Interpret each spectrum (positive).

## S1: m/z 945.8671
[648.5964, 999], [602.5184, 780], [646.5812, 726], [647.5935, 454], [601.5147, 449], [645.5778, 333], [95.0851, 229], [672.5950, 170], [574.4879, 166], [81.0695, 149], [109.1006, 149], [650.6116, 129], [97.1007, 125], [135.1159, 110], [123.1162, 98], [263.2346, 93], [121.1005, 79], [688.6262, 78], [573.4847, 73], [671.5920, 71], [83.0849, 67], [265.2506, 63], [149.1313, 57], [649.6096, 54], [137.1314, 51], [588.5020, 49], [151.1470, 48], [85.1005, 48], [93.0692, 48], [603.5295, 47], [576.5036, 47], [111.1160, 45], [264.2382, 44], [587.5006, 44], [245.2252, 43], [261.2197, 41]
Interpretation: The ion is C60H114NO6+. What was isolated is the M+1 isotope of that ion. It comes off at 948 s. CE 27.

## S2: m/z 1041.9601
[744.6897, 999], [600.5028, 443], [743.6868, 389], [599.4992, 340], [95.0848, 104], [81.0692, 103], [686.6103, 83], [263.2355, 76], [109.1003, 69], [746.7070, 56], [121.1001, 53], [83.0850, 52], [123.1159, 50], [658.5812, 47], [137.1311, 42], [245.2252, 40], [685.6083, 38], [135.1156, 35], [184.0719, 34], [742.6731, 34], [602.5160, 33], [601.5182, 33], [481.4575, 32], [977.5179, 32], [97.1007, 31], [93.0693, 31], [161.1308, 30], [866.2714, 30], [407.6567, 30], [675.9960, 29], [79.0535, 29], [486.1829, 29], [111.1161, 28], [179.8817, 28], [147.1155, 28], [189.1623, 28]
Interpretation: The ion is C67H126NO6+. What was isolated is the M+1 isotope of that ion. It comes off at 979 s. CE 27.

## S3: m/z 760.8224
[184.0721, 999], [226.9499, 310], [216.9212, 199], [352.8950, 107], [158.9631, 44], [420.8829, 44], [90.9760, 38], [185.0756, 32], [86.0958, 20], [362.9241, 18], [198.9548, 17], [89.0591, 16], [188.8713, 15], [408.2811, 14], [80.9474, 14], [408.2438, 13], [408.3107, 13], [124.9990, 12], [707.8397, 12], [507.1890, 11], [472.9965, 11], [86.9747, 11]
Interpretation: Likely salt cluster ion: C10H10O20ClNa12+. It comes off at 1026 s. CE 27.

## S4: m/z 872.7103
[184.0721, 999] C5H15NO4P+, [575.4995, 789] C37H67O4+, [599.4991, 346], [95.0851, 78] C7H11+, [263.2350, 75] C18H31O+, [109.1006, 64] C8H13+, [81.0695, 56] C6H9+, [86.0959, 35], [137.1317, 31], [573.4843, 29], [121.1002, 27], [226.9498, 27], [149.1316, 26], [313.2711, 26], [123.1160, 25], [245.2242, 23], [239.2353, 23], [337.2712, 21], [83.0849, 20], [89.0593, 20], [319.2609, 20], [175.1467, 19], [107.0849, 19], [133.1003, 18], [577.5137, 18], [93.0694, 18], [135.1160, 17], [97.1006, 17], [133.0852, 16], [601.5124, 15], [163.1466, 14], [621.4824, 14], [99.0798, 13], [185.0754, 13], [90.9763, 13], [158.9635, 12]
Interpretation: Likely formula C50H98NO8P ([M+H]+, ion C50H99NO8P+). The spectrum may be mixed. It comes off at 1047 s. CE 27.

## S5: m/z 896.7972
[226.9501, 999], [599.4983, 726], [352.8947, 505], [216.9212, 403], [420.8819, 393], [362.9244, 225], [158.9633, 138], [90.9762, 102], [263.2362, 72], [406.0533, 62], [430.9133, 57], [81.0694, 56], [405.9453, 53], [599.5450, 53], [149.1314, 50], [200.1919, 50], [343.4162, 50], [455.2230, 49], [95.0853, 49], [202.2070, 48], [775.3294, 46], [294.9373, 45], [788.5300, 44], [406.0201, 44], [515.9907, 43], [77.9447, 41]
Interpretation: Likely salt cluster ion: C12H12O24ClNa14+. It comes off at 1060 s. CE 27.

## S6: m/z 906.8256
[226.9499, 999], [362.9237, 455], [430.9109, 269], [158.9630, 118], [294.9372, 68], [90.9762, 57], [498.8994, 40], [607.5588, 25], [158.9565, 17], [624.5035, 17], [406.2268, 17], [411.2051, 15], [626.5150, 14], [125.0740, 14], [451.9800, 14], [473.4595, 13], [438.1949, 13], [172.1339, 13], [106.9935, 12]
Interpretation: Likely salt cluster ion: C13H13O26Na14+. It comes off at 1065 s. CE 27.

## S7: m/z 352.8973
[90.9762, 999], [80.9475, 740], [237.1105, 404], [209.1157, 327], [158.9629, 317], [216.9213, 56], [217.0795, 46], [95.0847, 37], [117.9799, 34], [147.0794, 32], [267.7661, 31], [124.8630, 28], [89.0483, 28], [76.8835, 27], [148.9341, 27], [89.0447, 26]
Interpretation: Likely inorganic or metal-containing ion. It comes off at 1066 s. CE 27.

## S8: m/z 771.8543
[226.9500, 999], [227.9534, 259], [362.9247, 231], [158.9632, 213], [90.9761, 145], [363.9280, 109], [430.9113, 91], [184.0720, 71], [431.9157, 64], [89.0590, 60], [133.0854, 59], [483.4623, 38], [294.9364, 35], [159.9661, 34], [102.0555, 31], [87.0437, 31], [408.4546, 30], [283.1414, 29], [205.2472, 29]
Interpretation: Low-mass fragments fit 133.0854 C6H13O3+, 89.0590 C4H9O2+. Formula: undetermined. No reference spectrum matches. It comes off at 1072 s. CE 27.

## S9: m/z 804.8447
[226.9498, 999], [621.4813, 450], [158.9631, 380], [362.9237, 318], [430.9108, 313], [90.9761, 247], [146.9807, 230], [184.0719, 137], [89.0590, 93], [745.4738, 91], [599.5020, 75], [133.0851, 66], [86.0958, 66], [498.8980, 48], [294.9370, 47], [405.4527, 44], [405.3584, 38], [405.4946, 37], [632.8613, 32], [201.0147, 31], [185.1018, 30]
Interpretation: Low-mass fragments fit 133.0851 C6H13O3+, 89.0590 C4H9O2+, 86.0958 C5H12N+. Formula: undetermined. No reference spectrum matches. It comes off at 1073 s. CE 27.

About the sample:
Organism or sample type: Helicoverpa armigera
Mass spectrometer: Thermo Fusion Tribrid Orbitrap
This injection: medium: artificial diet; material: whole larvae; method: positive mode; time: mid response (12-24 h); treatment: artificial diet (control); chromatography: Reversed phase; ACQUITY UPLC HSS T3 (100 x 2.1mm,1.8um)
Data set: Metabolic and Lipidomic Trade-offs in Helicoverpa armigera: Dynamics Under Plant Protease Inhibitor-Induced Stress
